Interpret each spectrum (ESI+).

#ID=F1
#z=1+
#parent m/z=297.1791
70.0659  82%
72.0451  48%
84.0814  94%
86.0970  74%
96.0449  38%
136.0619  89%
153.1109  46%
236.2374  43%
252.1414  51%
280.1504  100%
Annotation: By mass alone: 136.0619 C5H6N5+, 96.0449 C5H6NO+, 86.0970 C5H12N+. It comes off at 8.3 min.

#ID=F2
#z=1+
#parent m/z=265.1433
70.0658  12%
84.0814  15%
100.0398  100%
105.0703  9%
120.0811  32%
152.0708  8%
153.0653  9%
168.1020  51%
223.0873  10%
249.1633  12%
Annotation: By mass alone: 120.0811 C8H10N+, 105.0703 C8H9+, 100.0398 C4H6NO2+, 84.0814 C5H10N+. It comes off at 8.4 min.

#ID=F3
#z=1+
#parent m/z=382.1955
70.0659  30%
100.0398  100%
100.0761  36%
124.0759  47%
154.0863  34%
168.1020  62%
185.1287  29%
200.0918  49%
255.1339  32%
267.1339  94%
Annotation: Ion formula probably C16H29N3NaO6+. Another ion of the same compound would help confirm this. Estimated probability 0.60. It comes off at 8.4 min.
Peaks: 267.1339 = C13H19N2O4+; 255.1339 = C12H19N2O4+; 200.0918 = C9H14NO4+; 185.1287 = C9H17N2O2+; 168.1020 = C9H14NO2+; 154.0863 = C8H12NO2+; 124.0759 = C7H10NO+; 100.0761 = C5H10NO+; 100.0398 = C4H6NO2+; 70.0659 = C4H8N+

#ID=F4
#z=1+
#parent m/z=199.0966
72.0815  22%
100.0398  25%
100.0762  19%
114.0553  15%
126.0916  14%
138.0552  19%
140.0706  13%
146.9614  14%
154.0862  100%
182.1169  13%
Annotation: By mass alone: 154.0862 C8H12NO2+, 140.0706 C7H10NO2+, 138.0552 C7H8NO2+, 126.0916 C7H12NO+. It comes off at 8.3 min.

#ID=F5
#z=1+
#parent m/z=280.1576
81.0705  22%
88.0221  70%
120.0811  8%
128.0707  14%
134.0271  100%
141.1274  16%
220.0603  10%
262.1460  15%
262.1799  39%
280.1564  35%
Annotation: Likely formula C12H25NO4S ([M+H]+, ion C12H26NO4S+). Estimated probability 0.76. It comes off at 8.3 min.
Peaks: 280.1564 = precursor; 141.1274 = C9H17O+; 134.0271 = C4H8NO2S+; 128.0707 = C6H10NO2+; 120.0811 = C8H10N+; 88.0221 = C3H6NS+; 81.0705 = C6H9+

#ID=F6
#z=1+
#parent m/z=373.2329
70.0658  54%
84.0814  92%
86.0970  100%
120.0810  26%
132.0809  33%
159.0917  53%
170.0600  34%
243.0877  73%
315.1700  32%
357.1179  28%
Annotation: Ion formula probably C18H33N2O6+. The call may need more than this one scan. Estimated probability 0.54. It comes off at 8.3 min.
Peaks: 170.0600 = C11H8NO+; 159.0917 = C10H11N2+; 132.0809 = C9H10N+; 120.0810 = C8H10N+; 86.0970 = C5H12N+; 84.0814 = C5H10N+; 70.0658 = C4H8N+

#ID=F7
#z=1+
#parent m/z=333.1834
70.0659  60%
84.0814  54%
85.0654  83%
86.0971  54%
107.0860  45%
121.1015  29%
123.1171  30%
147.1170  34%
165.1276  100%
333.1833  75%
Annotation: Ion formula probably C15H29N2O4S+. Estimated probability 0.63. It comes off at 8.3 min.
Peaks: 333.1833 = precursor; 165.1276 = C11H17O+; 147.1170 = C11H15+; 123.1171 = C9H15+; 121.1015 = C9H13+; 107.0860 = C8H11+; 86.0971 = C5H12N+; 85.0654 = C5H9O+; 84.0814 = C5H10N+; 70.0659 = C4H8N+

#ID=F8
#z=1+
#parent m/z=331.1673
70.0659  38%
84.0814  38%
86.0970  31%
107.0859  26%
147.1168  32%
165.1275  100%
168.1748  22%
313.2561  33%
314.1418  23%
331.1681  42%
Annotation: Ion formula probably C15H27N2O4S+. Estimated probability 0.61. It comes off at 8.3 min.
Peaks: 331.1681 = precursor; 314.1418 = C15H24NO4S+; 168.1748 = C11H22N+; 165.1275 = C11H17O+; 147.1168 = C11H15+; 107.0859 = C8H11+; 86.0970 = C5H12N+; 84.0814 = C5H10N+; 70.0659 = C4H8N+

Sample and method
Organism or sample type: Streptomyces clavuligerus
Acquired on: Q Exactive
Genotype: nocE overexpression
Extract: methanol
Project: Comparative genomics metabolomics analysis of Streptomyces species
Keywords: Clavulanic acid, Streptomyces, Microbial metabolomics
